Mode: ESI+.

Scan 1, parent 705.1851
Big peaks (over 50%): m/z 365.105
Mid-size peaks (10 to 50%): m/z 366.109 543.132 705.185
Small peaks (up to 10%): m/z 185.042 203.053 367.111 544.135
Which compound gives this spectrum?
Precursor loses C6H10O5 to 543.132. Tentative formulas, best first: C33H37O15S+ (score 0.76, explains 100%). Top candidate: [M+H]+ of C33H36O15S. If C33H37O15S+: fragment formulas: 543.132 C27H27O10S+, 365.105 C18H21O6S+, 203.053 C12H11OS+. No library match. Elutes at 0.3 min.

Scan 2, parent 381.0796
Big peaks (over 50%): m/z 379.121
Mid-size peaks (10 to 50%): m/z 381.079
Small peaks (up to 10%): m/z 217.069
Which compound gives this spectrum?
Ion formula probably C15H18NaO10+. A better scan would help confirm this. Some main peaks are unassigned, so the spectrum may be mixed. Elutes at 0.3 min.

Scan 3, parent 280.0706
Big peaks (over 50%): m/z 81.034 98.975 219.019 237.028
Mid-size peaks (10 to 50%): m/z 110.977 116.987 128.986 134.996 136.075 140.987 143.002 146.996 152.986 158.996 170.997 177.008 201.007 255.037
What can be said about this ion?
Reads as metal adduct ion. Estimated probability 0.58. Elutes at 0.7 min.

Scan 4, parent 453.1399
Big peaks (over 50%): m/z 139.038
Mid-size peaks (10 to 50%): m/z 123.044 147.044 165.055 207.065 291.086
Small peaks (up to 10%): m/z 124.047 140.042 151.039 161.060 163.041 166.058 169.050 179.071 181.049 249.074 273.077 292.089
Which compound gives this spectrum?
Tentatively Catechin 7-O-glucopyranoside, OCC1OC(Oc2cc(O)c3c(c2)OC(c2ccc(O)c(O)c2)C(O)C3)C(O)C(O)C1O or a related isomer (C21H24O11, [M+H]+). Likely class: Flavonoids. Estimated probability 0.53. Elutes at 0.8 min.
Candidates for C21H24O11 [M+H]+, with the chance of each: 0.48 Catechin 7-O-glucopyranoside, OCC1OC(Oc2cc(O)c3c(c2)OC(c2ccc(O)c(O)c2)C(O)C3)C(O)C(O)C1O; 0.17 Catechin-5-O-glucoside, OCC1OC(Oc2cc(O)cc3c2CC(O)C(c2ccc(O)c(O)c2)O3)C(O)C(O)C1O; 0.07 Catechin 4'-O-glucopyranoside, OCC1OC(Oc2ccc(C3Oc4cc(O)cc(O)c4CC3O)cc2O)C(O)C(O)C1O; 0.05 Catechin 3'-glucoside, OCC1OC(Oc2cc(C3Oc4cc(O)cc(O)c4CC3O)ccc2O)C(O)C(O)C1O; 0.23 something else
Peak formulas, by exact mass: 291.086 C15H15O6+; 207.065 C11H11O4+; 165.055 C9H9O3+; 147.044 C9H7O2+; 139.038 C7H7O3+; 123.044 C7H7O2+

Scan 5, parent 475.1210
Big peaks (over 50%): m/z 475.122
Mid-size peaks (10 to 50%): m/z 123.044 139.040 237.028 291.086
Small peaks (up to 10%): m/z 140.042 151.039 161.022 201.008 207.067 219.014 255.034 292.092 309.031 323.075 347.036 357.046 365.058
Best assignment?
Tentatively Catechin 7-O-glucopyranoside, OCC1OC(Oc2cc(O)c3c(c2)OC(c2ccc(O)c(O)c2)C(O)C3)C(O)C(O)C1O or a related isomer (C21H24O11, [M+Na]+). Estimated probability 0.52. Elutes at 0.9 min.
Candidates for C21H24O11 [M+Na]+, with the chance of each: 0.31 Catechin 7-O-glucopyranoside, OCC1OC(Oc2cc(O)c3c(c2)OC(c2ccc(O)c(O)c2)C(O)C3)C(O)C(O)C1O; 0.14 Catechin-5-O-glucoside, OCC1OC(Oc2cc(O)cc3c2CC(O)C(c2ccc(O)c(O)c2)O3)C(O)C(O)C1O; 0.07 Catechin 3-O-glucose, OCC1OC(OC2Cc3c(O)cc(O)cc3OC2c2ccc(O)c(O)c2)C(O)C(O)C1O; 0.48 something else
Peak formulas, by exact mass: 475.122 precursor; 357.046 C14H13O11+; 323.075 C15H15O8+; 292.092 C13H17NaO6+•; 291.086 C15H15O6+; 255.034 C7H11O10+; 219.014 C7H7O8+; 161.022 C7H6NaO3+; 151.039 C8H7O3+; 139.040 C7H7O3+; 123.044 C7H7O2+

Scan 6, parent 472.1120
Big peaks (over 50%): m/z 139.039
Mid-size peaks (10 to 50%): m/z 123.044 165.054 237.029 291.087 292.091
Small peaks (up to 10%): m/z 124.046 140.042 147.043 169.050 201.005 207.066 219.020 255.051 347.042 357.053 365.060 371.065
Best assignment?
Small ions: 139.039 C7H7O3+, 123.044 C7H7O2+. No confident formula. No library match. Elutes at 0.9 min.

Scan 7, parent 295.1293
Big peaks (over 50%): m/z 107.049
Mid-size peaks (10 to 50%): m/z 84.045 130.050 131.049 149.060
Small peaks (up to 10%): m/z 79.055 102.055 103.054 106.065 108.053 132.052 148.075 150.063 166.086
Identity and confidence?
[M+H]+ of C14H18N2O5; best candidate, uncertain: NC(CCC(=O)NC(CC(=O)O)c1ccccc1)C(=O)O. Estimated probability 0.64. Elutes at 1.3 min.
Candidates for C14H18N2O5 [M+H]+, with the chance of each: 0.64 NC(CCC(=O)NC(CC(=O)O)c1ccccc1)C(=O)O; 0.08 Glutamylphenylalanine, NC(CCC(=O)NC(Cc1ccccc1)C(=O)O)C(=O)O; 0.28 something else
Peak formulas, by exact mass: 149.060 C9H9O2+; 131.049 C9H7O+; 130.050 C5H8NO3+; 107.049 C7H7O+; 106.065 C7H8N+; 84.045 C4H6NO+; 79.055 C6H7+

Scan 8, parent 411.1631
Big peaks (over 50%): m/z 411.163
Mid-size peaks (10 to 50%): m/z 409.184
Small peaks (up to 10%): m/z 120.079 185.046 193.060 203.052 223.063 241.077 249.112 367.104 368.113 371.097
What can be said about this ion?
Ion formula probably C18H28NaO9+. A better scan would help confirm this. Elutes at 3.2 min.

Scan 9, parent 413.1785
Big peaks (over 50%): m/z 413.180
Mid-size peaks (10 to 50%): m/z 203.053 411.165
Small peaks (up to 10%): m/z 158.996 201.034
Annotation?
C18H30NaO9+; most likely C18H30O9 as [M+Na]+. No structure assigned. Elutes at 3.4 min.

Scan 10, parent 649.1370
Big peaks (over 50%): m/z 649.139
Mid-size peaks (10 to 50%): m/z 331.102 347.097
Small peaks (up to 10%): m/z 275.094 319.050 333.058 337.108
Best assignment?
Tentatively Quercetin 3-gentiobioside, O=c1c(OC2OC(COC3OC(CO)C(O)C(O)C3O)C(O)C(O)C2O)c(-c2ccc(O)c(O)c2)oc2cc(O)cc(O)c12 or a related isomer (C27H30O17, [M+Na]+). Estimated probability 0.62. Elutes at 3.6 min.
Peak formulas, by exact mass: 649.139 precursor; 347.097 C14H19O10+; 337.108 C20H17O5+; 333.058 C14H14NaO8+; 331.102 C14H19O9+; 319.050 C8H15O13+

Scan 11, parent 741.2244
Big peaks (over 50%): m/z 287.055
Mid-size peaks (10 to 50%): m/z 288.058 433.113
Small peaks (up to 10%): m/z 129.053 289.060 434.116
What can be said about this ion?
Tentatively CC1OC(Oc2c(-c3ccc(O)cc3)oc3cc(OC4OC(CO)C(O)C(O)C4OC4OC(C)C(O)C(O)C4O)cc(O)c3c2=O)C(O)C(O)C1O or a related isomer (C33H40O19, [M+H]+). Likely class: Flavonoids. Estimated probability 0.53. Elutes at 3.7 min.
Candidates for C33H40O19 [M+H]+, with the chance of each: 0.13 CC1OC(Oc2cc(O)c3c(=O)c(OC4OC(C)C(O)C(O)C4OC4OC(CO)C(O)C(O)C4O)c(-c4ccc(O)cc4)oc3c2)C(O)C(O)C1O; 0.13 CC1OC(Oc2cc(O)c3c(=O)c(OC4OC(C)C(OC5OC(CO)C(O)C(O)C5O)C(O)C4O)c(-c4ccc(O)cc4)oc3c2)C(O)C(O)C1O; 0.08 Kaempferol-3-Glucoside-2''-Rhamnoside-7-Rhamnoside, CC1OC(Oc2cc(O)c3c(=O)c(OC4OC(CO)C(O)C(O)C4OC4OC(C)C(O)C(O)C4O)c(-c4ccc(O)cc4)oc3c2)C(O)C(O)C1O; 0.08 CC1OC(Oc2c(-c3ccc(O)cc3)oc3cc(OC4OC(CO)C(O)C(O)C4OC4OC(C)C(O)C(O)C4O)cc(O)c3c2=O)C(O)C(O)C1O; 0.58 something else
Peak formulas, by exact mass: 433.113 C21H21O10+; 287.055 C15H11O6+

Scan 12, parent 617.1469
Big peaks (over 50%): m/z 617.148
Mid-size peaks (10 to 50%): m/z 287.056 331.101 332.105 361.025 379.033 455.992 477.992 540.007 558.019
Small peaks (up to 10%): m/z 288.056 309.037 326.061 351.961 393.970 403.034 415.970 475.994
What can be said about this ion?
C27H30NaO15+; most likely C27H30O15 as [M+Na]+. No structure assigned. Elutes at 3.9 min.

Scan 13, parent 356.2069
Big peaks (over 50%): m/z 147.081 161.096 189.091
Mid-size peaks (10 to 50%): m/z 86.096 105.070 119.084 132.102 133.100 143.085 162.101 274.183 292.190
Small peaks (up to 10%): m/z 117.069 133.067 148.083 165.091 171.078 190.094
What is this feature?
C18H30NO6+; most likely C18H29NO6 as [M+H]+. No structure assigned. Likely class: Carboxylic acids and derivatives. Estimated probability 0.82. Elutes at 4.3 min.
Peak formulas, by exact mass: 292.190 C17H26NO3+ (CH2O2 + H2O lost); 189.091 C12H13O2+; 165.091 C10H13O2+; 161.096 C11H13O+; 147.081 C10H11O+; 143.085 C11H11+; 132.102 C6H14NO2+; 105.070 C8H9+; 86.096 C5H12N+

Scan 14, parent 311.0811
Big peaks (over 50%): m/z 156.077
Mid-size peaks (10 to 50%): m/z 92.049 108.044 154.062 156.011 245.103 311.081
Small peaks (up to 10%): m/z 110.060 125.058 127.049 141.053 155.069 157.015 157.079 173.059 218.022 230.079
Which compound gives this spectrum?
Likely Sulfadimethoxine, COc1cc(NS(=O)(=O)c2ccc(N)cc2)nc(OC)n1 (C12H14N4O4S, [M+H]+). Estimated probability 0.79. Elutes at 4.4 min.
Candidates for C12H14N4O4S [M+H]+, with the chance of each: 0.79 Sulfadimethoxine, COc1cc(NS(=O)(=O)c2ccc(N)cc2)nc(OC)n1; 0.09 sulphamoprine, COc1cc(OC)nc(NS(=O)(=O)c2ccc(N)cc2)n1; 0.05 Sulfadoxine, COc1ncnc(NS(=O)(=O)c2ccc(N)cc2)c1OC; 0.07 something else
Peak formulas, by exact mass: 311.081 precursor; 245.103 C12H13N4O2+ (H2O2S lost); 156.077 C6H10N3O2+ (piece *Nc1cc(OC)nc(OC)n1); 156.011 C6H6NO2S+ (piece *S(=O)(=O)c1ccc(N)cc1); 154.062 C6H8N3O2+ (piece *Nc1cc(OC)nc(OC)n1); 108.044 C6H6NO+; 92.049 C6H6N+ (piece *c1ccc(N)cc1)

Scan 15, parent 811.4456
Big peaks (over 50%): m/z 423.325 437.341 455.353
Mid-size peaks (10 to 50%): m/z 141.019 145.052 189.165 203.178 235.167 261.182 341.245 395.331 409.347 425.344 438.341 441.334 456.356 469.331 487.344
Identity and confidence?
C42H67O15+; most likely C42H66O15 as [M+H]+. No structure assigned. Likely class: Prenol lipids. Estimated probability 0.93. Elutes at 4.7 min.
Candidates for C42H66O15 [M+H]+, with the chance of each: 0.07 Azukisaponin III, CC1(C(=O)O)CCC2(C)CCC3(C)C(=CCC4C5(C)CCC(OC6OC(C(=O)O)C(O)C(O)C6OC6OC(CO)C(O)C(O)C6O)C(C)(CO)C5CCC43C)C2C1; 0.05 Spinasaponin B, CC1(C)CCC2(C(=O)O)CCC3(C)C(=CCC4C5(C)CCC(OC6OC(C(=O)O)C(O)C(OC7OC(CO)C(O)C(O)C7O)C6O)C(C)(CO)C5CCC43C)C2C1; 0.88 something else
Peak formulas, by exact mass: 487.344 C30H47O5+; 469.331 C30H45O4+; 455.353 C30H47O3+; 437.341 C30H45O2+; 423.325 C29H43O2+; 409.347 C29H45O+; 395.331 C28H43O+

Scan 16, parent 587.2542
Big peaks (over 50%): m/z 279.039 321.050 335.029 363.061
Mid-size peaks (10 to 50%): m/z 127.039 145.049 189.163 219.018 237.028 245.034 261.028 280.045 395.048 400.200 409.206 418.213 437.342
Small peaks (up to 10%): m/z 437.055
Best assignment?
Small ions: 127.039 C6H7O3+. No confident formula. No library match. Elutes at 5.2 min.

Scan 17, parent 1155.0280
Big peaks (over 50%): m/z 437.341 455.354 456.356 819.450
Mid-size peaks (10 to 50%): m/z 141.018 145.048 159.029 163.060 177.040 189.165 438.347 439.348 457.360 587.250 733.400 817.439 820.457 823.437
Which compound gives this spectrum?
Small ions: 159.029 C6H7O5+, 141.018 C6H5O4+. No confident formula. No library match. Elutes at 5.2 min.

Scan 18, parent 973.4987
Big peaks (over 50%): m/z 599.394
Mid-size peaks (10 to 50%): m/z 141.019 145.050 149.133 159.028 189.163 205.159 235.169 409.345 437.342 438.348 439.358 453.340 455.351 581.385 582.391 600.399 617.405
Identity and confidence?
Tentatively CC1(C)CCC2(C(=O)OC3OC(CO)C(O)C(O)C3O)CCC3(C)C(=CCC4C5(C)CCC(OC6OC(CO)C(O)C(OC7OC(C(=O)O)C(O)C(O)C7O)C6O)C(C)(CO)C5CCC43C)C2C1 or a related isomer (C48H76O20, [M+H]+). Likely class: Prenol lipids. A better scan would help confirm this. Estimated probability 0.52. Elutes at 5.4 min.
Peak formulas, by exact mass: 617.405 C36H57O8+; 599.394 C36H55O7+; 582.391 C36H54O6+•; 581.385 C36H53O6+; 455.351 C30H47O3+; 439.358 C30H47O2+; 437.342 C30H45O2+; 409.345 C29H45O+; 235.169 C15H23O2+; 205.159 C14H21O+; 189.163 C14H21+; 159.028 C6H7O5+; 149.133 C11H17+; 145.050 C6H9O4+; 141.019 C6H5O4+

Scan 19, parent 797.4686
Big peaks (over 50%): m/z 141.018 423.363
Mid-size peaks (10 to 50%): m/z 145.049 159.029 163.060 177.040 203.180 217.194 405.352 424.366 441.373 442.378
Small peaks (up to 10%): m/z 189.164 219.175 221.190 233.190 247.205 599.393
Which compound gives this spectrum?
Tentatively Soyasaponin III, CC1(C)CC(O)C2(C)CCC3(C)C(=CCC4C5(C)CCC(OC6OC(C(=O)O)C(O)C(O)C6OC6OC(CO)C(O)C(O)C6O)C(C)(CO)C5CCC43C)C2C1 or a related isomer (C42H68O14, [M+H]+). Likely class: Prenol lipids. Estimated probability 0.69. Elutes at 5.8 min.
Candidates for C42H68O14 [M+H]+, with the chance of each: 0.69 Soyasaponin III, CC1(C)CC(O)C2(C)CCC3(C)C(=CCC4C5(C)CCC(OC6OC(C(=O)O)C(O)C(O)C6OC6OC(CO)C(O)C(O)C6O)C(C)(CO)C5CCC43C)C2C1; 0.07 CC1(C)CC2C3=CCC4C5(C)CCC(OC6OC(C(=O)O)C(O)C(O)C6OC6OC(CO)C(O)C(O)C6O)C(C)(CO)C5CCC4(C)C3(C)CCC2(C)CC1O; 0.24 something else
Peak formulas, by exact mass: 599.393 C36H55O7+; 441.373 C30H49O2+; 423.363 C30H47O+; 405.352 C30H45+; 247.205 C17H27O+; 233.190 C16H25O+; 221.190 C15H25O+; 219.175 C15H23O+; 217.194 C16H25+; 203.180 C15H23+; 189.164 C14H21+; 177.040 C6H9O6+; 163.060 C6H11O5+; 159.029 C6H7O5+; 145.049 C6H9O4+; 141.018 C6H5O4+

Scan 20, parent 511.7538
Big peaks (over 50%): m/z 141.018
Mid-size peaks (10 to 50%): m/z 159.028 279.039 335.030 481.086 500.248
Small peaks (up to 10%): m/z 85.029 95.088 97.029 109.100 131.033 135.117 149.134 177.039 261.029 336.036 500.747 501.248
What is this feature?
Small ions: 141.018 C6H5O4+, 85.029 C4H5O2+. No confident formula. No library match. Elutes at 5.8 min.

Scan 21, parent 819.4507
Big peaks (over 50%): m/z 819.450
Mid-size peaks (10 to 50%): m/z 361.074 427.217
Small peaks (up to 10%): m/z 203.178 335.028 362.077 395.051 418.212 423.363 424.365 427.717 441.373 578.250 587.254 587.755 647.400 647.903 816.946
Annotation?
Tentatively Soyasaponin III, CC1(C)CC(O)C2(C)CCC3(C)C(=CCC4C5(C)CCC(OC6OC(C(=O)O)C(O)C(O)C6OC6OC(CO)C(O)C(O)C6O)C(C)(CO)C5CCC43C)C2C1 or a related isomer (C42H68O14, [M+Na]+). Estimated probability 0.51. Elutes at 5.9 min.
Candidates for C42H68O14 [M+Na]+, with the chance of each: 0.36 Soyasaponin III, CC1(C)CC(O)C2(C)CCC3(C)C(=CCC4C5(C)CCC(OC6OC(C(=O)O)C(O)C(O)C6OC6OC(CO)C(O)C(O)C6O)C(C)(CO)C5CCC43C)C2C1; 0.07 CC1(C)CCC2(CO)C(O)CC3(C)C(=CCC4C5(C)CCC(OC6OC(C(=O)O)C(O)C(OC7OC(CO)C(O)C(O)C7O)C6O)C(C)(C)C5CCC43C)C2C1; 0.07 CC1(C)CCC2(CO)C(O)CC3(C)C(=CCC4C5(C)CCC(OC6OC(C(=O)O)C(O)C(O)C6OC6OC(CO)C(O)C(O)C6O)C(C)(C)C5CCC43C)C2C1; 0.04 CC1(C)CCC2(C(=O)O)CCC3(C)C(CCC4C5(C)CCCC(C)(OC6OC(C(=O)O)C(O)C(O)C6OC6OC(CO)C(O)C(O)C6O)C5CCC43C)C2(C)C1; 0.46 something else
Peak formulas, by exact mass: 819.450 precursor; 441.373 C30H49O2+; 427.217 C18H35O11+; 423.363 C30H47O+; 361.074 C12H18NaO11+

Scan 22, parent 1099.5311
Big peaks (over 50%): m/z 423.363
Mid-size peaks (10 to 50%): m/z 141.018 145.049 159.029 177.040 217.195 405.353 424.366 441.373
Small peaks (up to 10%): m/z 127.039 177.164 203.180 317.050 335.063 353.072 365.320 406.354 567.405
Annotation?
C54H83O23+; most likely C54H82O23 as [M+H]+. No structure assigned. Estimated probability 0.87. Elutes at 6.0 min.
Candidates for C54H82O23 [M+H]+, with the chance of each: 0.47 AzII, CC1=C(O)C(=O)CC(OC2CC(C)(C)CC3C4=CCC5C6(C)CCC(OC7OC(C(=O)O)C(O)C(O)C7OC7OC(C(=O)O)C(O)C(O)C7OC7OC(CO)C(O)C(O)C7O)C(C)(CO)C6CCC5(C)C4(C)CCC23C)O1; 0.53 something else
Peak formulas, by exact mass: 441.373 C30H49O2+; 423.363 C30H47O+; 405.353 C30H45+; 365.320 C27H41+; 353.072 C12H17O12+; 317.050 C12H13O10+; 217.195 C16H25+; 203.180 C15H23+; 177.164 C13H21+; 177.040 C6H9O6+; 159.029 C6H7O5+; 145.049 C6H9O4+; 141.018 C6H5O4+; 127.039 C6H7O3+

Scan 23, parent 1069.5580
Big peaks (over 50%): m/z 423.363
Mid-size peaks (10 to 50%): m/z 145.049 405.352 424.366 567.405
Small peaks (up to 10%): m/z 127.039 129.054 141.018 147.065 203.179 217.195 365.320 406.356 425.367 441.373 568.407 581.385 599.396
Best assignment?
Likely Soyasaponin bg, CC1=C(O)C(=O)CC(OC2CC(C)(C)CC3C4=CCC5C6(C)CCC(OC7OC(C(=O)O)C(O)C(O)C7OC7OC(CO)C(O)C(O)C7OC7OC(C)C(O)C(O)C7O)C(C)(CO)C6CCC5(C)C4(C)CCC23C)O1 or a close isomer (C54H84O21, [M+H]+). Estimated probability 0.72. Elutes at 6.1 min.
Candidates for C54H84O21 [M+H]+, with the chance of each: 0.72 Soyasaponin bg, CC1=C(O)C(=O)CC(OC2CC(C)(C)CC3C4=CCC5C6(C)CCC(OC7OC(C(=O)O)C(O)C(O)C7OC7OC(CO)C(O)C(O)C7OC7OC(C)C(O)C(O)C7O)C(C)(CO)C6CCC5(C)C4(C)CCC23C)O1; 0.28 something else
Peak formulas, by exact mass: 599.396 C36H55O7+; 441.373 C30H49O2+; 423.363 C30H47O+; 405.352 C30H45+; 365.320 C27H41+; 217.195 C16H25+; 203.179 C15H23+; 147.065 C6H11O4+; 145.049 C6H9O4+; 141.018 C6H5O4+; 129.054 C6H9O3+; 127.039 C6H7O3+

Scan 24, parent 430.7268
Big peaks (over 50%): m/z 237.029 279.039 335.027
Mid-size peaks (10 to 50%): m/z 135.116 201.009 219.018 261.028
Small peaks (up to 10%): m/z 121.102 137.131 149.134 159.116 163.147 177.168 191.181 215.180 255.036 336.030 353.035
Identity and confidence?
Small ions: 159.116 C12H15+. No confident formula. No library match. Elutes at 6.1 min.

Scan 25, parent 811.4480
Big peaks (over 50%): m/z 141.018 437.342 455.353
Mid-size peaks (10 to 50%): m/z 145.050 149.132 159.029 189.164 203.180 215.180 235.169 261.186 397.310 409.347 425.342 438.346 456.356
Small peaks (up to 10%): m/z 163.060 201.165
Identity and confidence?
Tentatively CC1(C)CCC2(C(=O)O)CCC3(C)C(=CCC4C5(C)CCC(OC6OC(C(=O)O)C(O)C(O)C6OC6OC(CO)C(O)C(O)C6O)C(C)(CO)C5CCC43C)C2C1 or a related isomer (C42H66O15, [M+H]+). Estimated probability 0.52. Elutes at 6.2 min.
Candidates for C42H66O15 [M+H]+, with the chance of each: 0.08 Azukisaponin III, CC1(C(=O)O)CCC2(C)CCC3(C)C(=CCC4C5(C)CCC(OC6OC(C(=O)O)C(O)C(O)C6OC6OC(CO)C(O)C(O)C6O)C(C)(CO)C5CCC43C)C2C1; 0.05 Spinasaponin B, CC1(C)CCC2(C(=O)O)CCC3(C)C(=CCC4C5(C)CCC(OC6OC(C(=O)O)C(O)C(OC7OC(CO)C(O)C(O)C7O)C6O)C(C)(CO)C5CCC43C)C2C1; 0.03 CC1(C)CCC2(C(=O)O)CCC3(C)C(=CCC4C5(C)CCC(OC6OC(C(=O)O)C(O)C(O)C6OC6OC(CO)C(O)C(O)C6O)C(C)(CO)C5CCC43C)C2C1; 0.84 something else
Peak formulas, by exact mass: 455.353 C30H47O3+; 437.342 C30H45O2+; 425.342 C29H45O2+; 409.347 C29H45O+; 397.310 C27H41O2+; 261.186 C17H25O2+; 235.169 C15H23O2+; 215.180 C16H23+; 203.180 C15H23+; 201.165 C15H21+; 189.164 C14H21+; 163.060 C6H11O5+; 159.029 C6H7O5+; 149.132 C11H17+; 145.050 C6H9O4+; 141.018 C6H5O4+

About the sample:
Source given for the study: food metagenome
Acquired on: maXis
Study design: Global FoodOmics survey of grain, nut, seed and legume foods, each extracted with ethanol and profiled by untargeted LC-MS/MS. The runs compare food types; no intervention is applied.
Preparation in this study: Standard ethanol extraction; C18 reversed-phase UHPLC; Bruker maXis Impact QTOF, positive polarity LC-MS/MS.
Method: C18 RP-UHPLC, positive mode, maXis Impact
Extract: ethanol
Data set: GFOP - Food - Plate11 grain nut
